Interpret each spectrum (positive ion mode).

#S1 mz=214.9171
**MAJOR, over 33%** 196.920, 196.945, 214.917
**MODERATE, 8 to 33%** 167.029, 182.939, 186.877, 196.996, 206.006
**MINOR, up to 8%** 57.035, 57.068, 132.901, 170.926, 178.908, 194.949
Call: Losses from the precursor: CO2 to 170.926. Retention time: 103 s.

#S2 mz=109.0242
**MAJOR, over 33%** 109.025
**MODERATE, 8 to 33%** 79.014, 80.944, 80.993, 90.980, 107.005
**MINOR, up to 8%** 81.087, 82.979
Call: Losses from the precursor: C2H4 to 80.993, CH2O to 79.014. Retention time: 99 s.

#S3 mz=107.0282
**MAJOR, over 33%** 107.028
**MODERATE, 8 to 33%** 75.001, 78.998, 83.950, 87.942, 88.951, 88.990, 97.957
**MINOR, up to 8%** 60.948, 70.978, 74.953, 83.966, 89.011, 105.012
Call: Losses from the precursor: C2H4 to 78.998, CH4O to 75.001. Retention time: 102 s.

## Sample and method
MS platform: 6545 Q-TOF LC/MS
Study design: Bronchoalveolar lavage fluid from mice with or without induced acute respiratory distress syndrome (ARDS) was profiled by untargeted metabolomics. ARDS mice were treated with engineered extracellular vesicles carrying IL10 or IL4, compared with LPS-only and sham groups and healthy controls.
Run type: blank
Data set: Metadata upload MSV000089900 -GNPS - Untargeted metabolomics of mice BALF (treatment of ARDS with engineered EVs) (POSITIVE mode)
